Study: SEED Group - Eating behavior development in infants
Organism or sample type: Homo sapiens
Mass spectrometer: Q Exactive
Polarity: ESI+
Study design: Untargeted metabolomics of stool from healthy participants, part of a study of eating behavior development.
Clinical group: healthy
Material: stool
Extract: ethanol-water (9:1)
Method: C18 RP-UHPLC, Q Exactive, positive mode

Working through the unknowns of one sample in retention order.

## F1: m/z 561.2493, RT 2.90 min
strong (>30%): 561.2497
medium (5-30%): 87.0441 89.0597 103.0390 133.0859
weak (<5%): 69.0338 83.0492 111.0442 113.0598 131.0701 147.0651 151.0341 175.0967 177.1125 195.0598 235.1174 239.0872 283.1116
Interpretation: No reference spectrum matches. Ranked ion formulas (unconfirmed): C21H41N2O15+ (score 0.35, explains 95%). Fragments with one fitting formula: 113.0598 C6H9O2+, 111.0442 C6H7O2+, 103.0390 C4H7O3+, 89.0597 C4H9O2+, 87.0441 C4H7O2+, 83.0492 C5H7O+, 69.0338 C4H5O+. Often a marker: 89.0597 (polyethylene glycol unit); isomers are possible.

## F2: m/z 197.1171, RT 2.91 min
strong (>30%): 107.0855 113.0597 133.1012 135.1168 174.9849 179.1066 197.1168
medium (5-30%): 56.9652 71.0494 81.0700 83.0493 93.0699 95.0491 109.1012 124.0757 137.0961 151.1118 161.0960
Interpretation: [M+H]+ of C11H16O3, probably Loliolide, CC1(C)CC(O)CC2(C)OC(=O)C=C12. Class: Benzofurans. Confidence 0.78.
Candidates for C11H16O3 [M+H]+, with the chance of each: Loliolide, CC1(C)CC(O)CC2(C)OC(=O)C=C12: 0.78 | not listed: 0.22
Annotated peaks: 71.0494 = C4H7O+ | 81.0700 = C6H9+ | 83.0493 = C5H7O+ | 93.0699 = C7H9+ | 95.0491 = C6H7O+ | 107.0855 = C8H11+ | 109.1012 = C8H13+ | 113.0597 = C6H9O2+ | 135.1168 = C10H15+ | 137.0961 = C9H13O+ | 151.1118 = C10H15O+ | 161.0960 = C11H13O+ | 179.1066 = C11H15O2+ | 197.1168 = C11H17O3+ (precursor)

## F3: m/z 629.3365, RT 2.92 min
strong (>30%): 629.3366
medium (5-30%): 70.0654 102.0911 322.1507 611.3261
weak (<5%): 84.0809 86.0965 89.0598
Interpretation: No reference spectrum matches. Ranked ion formulas (unconfirmed): C29H49N4O11+ (score 0.13, explains 100%). Neutral losses: H2O to 611.3261. Fragments with one fitting formula: 89.0598 C4H9O2+, 86.0965 C5H12N+, 84.0809 C5H10N+, 70.0654 C4H8N+. Often a marker: 89.0598 (polyethylene glycol unit), 86.0965 (leucine or isoleucine immonium), 84.0809 (lysine or pipecolate immonium); isomers are possible.

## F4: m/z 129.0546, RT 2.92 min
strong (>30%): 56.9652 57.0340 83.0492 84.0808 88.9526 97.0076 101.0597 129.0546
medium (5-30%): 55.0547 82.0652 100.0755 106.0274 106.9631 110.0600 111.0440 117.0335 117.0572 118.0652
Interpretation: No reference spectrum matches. No confident formula. Neutral losses: H2O to 111.0440, CO to 101.0597, CH2O2 to 83.0492, C2H2O3 to 55.0547. Fragments with one fitting formula: 83.0492 C5H7O+, 57.0340 C3H5O+, 55.0547 C4H7+.

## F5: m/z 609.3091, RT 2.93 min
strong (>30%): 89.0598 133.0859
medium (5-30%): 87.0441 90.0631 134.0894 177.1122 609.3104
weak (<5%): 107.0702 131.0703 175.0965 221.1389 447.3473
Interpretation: C26H50NaO14+; most likely C26H50O14 as [M+Na]+. No structure assigned. This ion alone may not settle the call. Confidence 0.79.
Annotated peaks: 87.0441 = C4H7O2+ | 89.0598 = C4H9O2+ | 177.1122 = C8H17O4+ | 609.3104 = C26H50NaO14+ (precursor)

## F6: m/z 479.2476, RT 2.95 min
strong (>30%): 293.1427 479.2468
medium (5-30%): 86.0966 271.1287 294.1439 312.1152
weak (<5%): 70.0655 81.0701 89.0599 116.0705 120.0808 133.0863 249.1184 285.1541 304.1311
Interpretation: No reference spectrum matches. No confident formula. Fragments with one fitting formula: 89.0599 C4H9O2+, 86.0966 C5H12N+, 70.0655 C4H8N+.

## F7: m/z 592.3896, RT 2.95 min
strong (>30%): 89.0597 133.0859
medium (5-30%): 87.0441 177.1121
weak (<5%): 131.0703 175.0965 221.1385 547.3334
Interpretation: C26H58NO13+; most likely C26H54O13 as [M+NH4]+. No structure assigned. Confidence 0.77.
Candidates for C26H54O13 [M+NH4]+, with the chance of each: CCOCCOCCOCCOCCOCCOCCOCCOCCOCCOCCOCCOCCO: 0.43 | OCCOCCOCCOCCOCCOCCCCOCCOCCOCCOCCOCCOCCO: 0.05 | not listed: 0.52
Annotated peaks: 87.0441 = C4H7O2+ | 89.0597 = C4H9O2+ | 177.1121 = C8H17O4+

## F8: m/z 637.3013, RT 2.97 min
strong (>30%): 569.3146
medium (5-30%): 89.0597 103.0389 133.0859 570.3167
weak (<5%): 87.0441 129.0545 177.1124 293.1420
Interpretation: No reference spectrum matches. Ranked ion formulas (unconfirmed): C33H49O10S+ (score 0.19, explains 97%). Fragments with one fitting formula: 103.0389 C4H7O3+, 89.0597 C4H9O2+. Often a marker: 89.0597 (polyethylene glycol unit); isomers are possible.

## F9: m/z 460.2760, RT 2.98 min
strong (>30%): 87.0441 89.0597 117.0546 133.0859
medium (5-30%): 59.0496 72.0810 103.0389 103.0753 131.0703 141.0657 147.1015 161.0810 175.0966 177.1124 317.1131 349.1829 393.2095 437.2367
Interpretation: Tentatively COC(=O)COCCOCCOCCOCCOCCOCCOCCOCCO or a related isomer (C19H38O11, [M+NH4]+). Confidence 0.51.
Candidates for C19H38O11 [M+NH4]+, with the chance of each: COC(=O)COCCOCCOCCOCCOCCOCCOCCOCCO: 0.38 | O=C(O)CCOCCOCCOCCOCCOCCOCCOCCOCCO: 0.17 | not listed: 0.45
Annotated peaks: 59.0496 = C3H7O+ | 87.0441 = C4H7O2+ | 89.0597 = C4H9O2+ | 103.0389 = C4H7O3+ | 103.0753 = C5H11O2+ | 117.0546 = C5H9O3+ | 131.0703 = C6H11O3+ | 147.1015 = C7H15O3+ | 161.0810 = C7H13O4+ | 175.0966 = C8H15O4+ | 177.1124 = C8H17O4+

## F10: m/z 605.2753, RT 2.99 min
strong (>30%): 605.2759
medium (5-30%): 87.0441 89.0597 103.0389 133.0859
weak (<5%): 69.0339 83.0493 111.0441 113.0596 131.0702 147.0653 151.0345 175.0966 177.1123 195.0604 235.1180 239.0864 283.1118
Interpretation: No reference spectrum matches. Ranked ion formulas (unconfirmed): C23H45N2O16+ (score 0.59, explains 100%). Under C23H45N2O16+: peaks explained: 283.1118 C21H15O+, 235.1180 C10H19O6+, 195.0604 C5H11N2O6+, 177.1123 C8H17O4+, 175.0966 C8H15O4+, 151.0345 C3H7N2O5+, 147.0653 C6H11O4+, 131.0702 C6H11O3+, 113.0596 C6H9O2+, 111.0441 C6H7O2+, 103.0389 C4H7O3+, 89.0597 C4H9O2+, 87.0441 C4H7O2+, 83.0493 C5H7O+, 69.0339 C4H5O+.

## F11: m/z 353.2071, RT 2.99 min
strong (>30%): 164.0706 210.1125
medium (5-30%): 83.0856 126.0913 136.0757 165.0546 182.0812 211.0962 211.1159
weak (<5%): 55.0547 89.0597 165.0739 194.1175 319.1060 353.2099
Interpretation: Best ion formula, uncertain: C18H29N2O5+. This ion alone may not settle the call. Confidence 0.56.
Annotated peaks: 55.0547 = C4H7+ | 83.0856 = C6H11+ | 126.0913 = C7H12NO+ | 136.0757 = C8H10NO+ | 164.0706 = C9H10NO2+ | 165.0546 = C9H9O3+ | 182.0812 = C9H12NO3+ | 194.1175 = C11H16NO2+ | 210.1125 = C11H16NO3+ | 211.0962 = C11H15O4+ | 353.2099 = C18H29N2O5+ (precursor)

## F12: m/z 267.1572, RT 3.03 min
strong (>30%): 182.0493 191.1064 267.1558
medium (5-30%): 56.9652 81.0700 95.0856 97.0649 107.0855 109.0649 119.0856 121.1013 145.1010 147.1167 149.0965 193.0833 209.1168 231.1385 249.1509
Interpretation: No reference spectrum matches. No confident formula. Fragments with one fitting formula: 147.1167 C11H15+, 145.1010 C11H13+, 109.0649 C7H9O+, 107.0855 C8H11+, 97.0649 C6H9O+, 95.0856 C7H11+, 81.0700 C6H9+.

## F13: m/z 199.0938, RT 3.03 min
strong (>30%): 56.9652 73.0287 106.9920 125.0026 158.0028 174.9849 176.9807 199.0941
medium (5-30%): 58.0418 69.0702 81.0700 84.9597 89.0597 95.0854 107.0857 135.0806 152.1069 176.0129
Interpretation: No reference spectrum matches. No confident formula. Fragments with one fitting formula: 89.0597 C4H9O2+, 73.0287 C3H5O2+, 69.0702 C5H9+. Often a marker: 89.0597 (polyethylene glycol unit); isomers are possible.

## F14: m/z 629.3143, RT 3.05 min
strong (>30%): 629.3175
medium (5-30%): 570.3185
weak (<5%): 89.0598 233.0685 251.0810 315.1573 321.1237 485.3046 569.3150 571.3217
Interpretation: Best ion formula, uncertain: C26H52NaO15+. The selected precursor is its M+2 isotope peak.

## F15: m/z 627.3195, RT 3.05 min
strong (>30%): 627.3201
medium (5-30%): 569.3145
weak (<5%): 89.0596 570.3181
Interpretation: Best ion formula, uncertain: C26H52NaO15+. This scan alone may not settle the call. Confidence 0.70.

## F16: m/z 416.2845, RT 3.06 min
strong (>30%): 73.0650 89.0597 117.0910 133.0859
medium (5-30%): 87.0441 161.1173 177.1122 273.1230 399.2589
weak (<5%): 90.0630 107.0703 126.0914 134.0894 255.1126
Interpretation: [M+NH4]+ of C18H38O9, probably 3,6,9,12,15,18,21,24-octaoxahexacosan-1-ol, CCOCCOCCOCCOCCOCCOCCOCCOCCO. Confidence 0.74.
Candidates for C18H38O9 [M+NH4]+, with the chance of each: 3,6,9,12,15,18,21,24-octaoxahexacosan-1-ol, CCOCCOCCOCCOCCOCCOCCOCCOCCO: 0.74 | not listed: 0.26
Annotated peaks: 73.0650 = C4H9O+ (*CCOCC) | 87.0441 = C4H7O2+ | 89.0597 = C4H9O2+ | 117.0910 = C6H13O2+ (*CCOCCOCC) | 161.1173 = C8H17O3+ (*CCOCCOCCOCC) | 177.1122 = C8H17O4+ | 399.2589 = C18H39O9+

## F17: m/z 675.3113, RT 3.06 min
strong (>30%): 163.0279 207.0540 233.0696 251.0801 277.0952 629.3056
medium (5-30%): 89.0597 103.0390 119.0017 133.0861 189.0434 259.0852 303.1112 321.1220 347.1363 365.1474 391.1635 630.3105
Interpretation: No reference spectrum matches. No confident formula. Neutral losses: CH2O2 to 629.3056. Fragments with one fitting formula: 103.0390 C4H7O3+, 89.0597 C4H9O2+.

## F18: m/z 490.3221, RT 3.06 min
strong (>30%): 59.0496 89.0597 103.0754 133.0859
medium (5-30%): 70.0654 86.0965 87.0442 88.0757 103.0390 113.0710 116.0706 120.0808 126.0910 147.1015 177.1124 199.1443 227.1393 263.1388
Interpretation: Best ion formula, uncertain: C21H48NO11+. Confidence 0.89.
Annotated peaks: 59.0496 = C3H7O+ | 87.0442 = C4H7O2+ | 89.0597 = C4H9O2+ | 103.0390 = C4H7O3+ | 103.0754 = C5H11O2+ | 147.1015 = C7H15O3+ | 177.1124 = C8H17O4+

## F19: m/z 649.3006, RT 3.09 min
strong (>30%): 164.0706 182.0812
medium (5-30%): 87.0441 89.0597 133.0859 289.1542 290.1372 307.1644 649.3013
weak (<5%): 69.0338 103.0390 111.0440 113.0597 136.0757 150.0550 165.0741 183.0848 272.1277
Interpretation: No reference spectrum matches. No confident formula. Fragments with one fitting formula: 89.0597 C4H9O2+, 87.0441 C4H7O2+.

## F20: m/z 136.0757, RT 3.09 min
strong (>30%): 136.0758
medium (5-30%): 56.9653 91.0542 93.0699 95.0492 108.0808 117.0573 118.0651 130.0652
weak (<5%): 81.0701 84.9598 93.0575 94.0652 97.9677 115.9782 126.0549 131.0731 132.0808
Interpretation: Best ion formula, uncertain: C8H10NO+. Confidence 0.84.
Annotated peaks: 81.0701 = C6H9+ | 91.0542 = C7H7+ | 93.0699 = C7H9+ | 94.0652 = C6H8N+ | 95.0492 = C6H7O+ | 108.0808 = C7H10N+ | 117.0573 = C8H7N+• | 118.0651 = C8H8N+ | 136.0758 = C8H10NO+ (precursor)

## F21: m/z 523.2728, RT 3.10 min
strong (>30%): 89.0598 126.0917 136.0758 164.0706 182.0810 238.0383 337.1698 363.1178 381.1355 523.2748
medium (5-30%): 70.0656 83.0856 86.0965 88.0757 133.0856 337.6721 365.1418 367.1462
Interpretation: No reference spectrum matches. No confident formula. Fragments with one fitting formula: 136.0758 C8H10NO+, 126.0917 C7H12NO+, 89.0598 C4H9O2+, 88.0757 C4H10NO+, 86.0965 C5H12N+, 83.0856 C6H11+, 70.0656 C4H8N+. Often a marker: 136.0758 (tyrosine immonium), 89.0598 (polyethylene glycol unit), 86.0965 (leucine or isoleucine immonium); isomers are possible.

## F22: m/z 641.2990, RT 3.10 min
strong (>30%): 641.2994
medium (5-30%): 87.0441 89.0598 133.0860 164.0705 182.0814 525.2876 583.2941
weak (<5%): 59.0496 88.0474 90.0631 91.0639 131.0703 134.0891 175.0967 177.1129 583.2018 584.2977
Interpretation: C26H50NaO16+; most likely C26H50O16 as [M+Na]+. No structure assigned. Class: Carboxylic acids and derivatives. Confidence 0.82.
Annotated peaks: 87.0441 = C4H7O2+ | 89.0598 = C4H9O2+ | 131.0703 = C6H11O3+ | 177.1129 = C8H17O4+ | 525.2876 = C22H46NaO12+ | 641.2994 = C26H50NaO16+ (precursor)

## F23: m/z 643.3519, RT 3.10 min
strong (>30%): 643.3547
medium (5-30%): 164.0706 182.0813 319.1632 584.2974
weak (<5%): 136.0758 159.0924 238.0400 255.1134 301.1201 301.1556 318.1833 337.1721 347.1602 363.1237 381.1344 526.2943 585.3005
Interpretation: Best ion formula, uncertain: C27H56NaO15+. This ion alone may not settle the call.

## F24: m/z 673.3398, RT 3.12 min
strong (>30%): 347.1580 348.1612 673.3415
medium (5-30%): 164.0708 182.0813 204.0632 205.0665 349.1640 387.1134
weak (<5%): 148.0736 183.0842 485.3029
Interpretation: Composition C28H58KO15+; not identified further. This ion alone may not settle the call.

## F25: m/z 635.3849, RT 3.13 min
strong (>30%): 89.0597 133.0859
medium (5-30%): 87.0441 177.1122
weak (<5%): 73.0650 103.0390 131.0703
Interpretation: [M+H]+ of C28H58O15, probably HO-PEG14-OH, OCCOCCOCCOCCOCCOCCOCCOCCOCCOCCOCCOCCOCCOCCO. Class: Organooxygen compounds. Confidence 0.83.
Candidates for C28H58O15 [M+H]+, with the chance of each: HO-PEG14-OH, OCCOCCOCCOCCOCCOCCOCCOCCOCCOCCOCCOCCOCCOCCO: 0.83 | not listed: 0.17
Annotated peaks: 87.0441 = C4H7O2+ | 89.0597 = C4H9O2+ (*CCOCCO) | 177.1122 = C8H17O4+ (*CCOCCOCCOCCO)
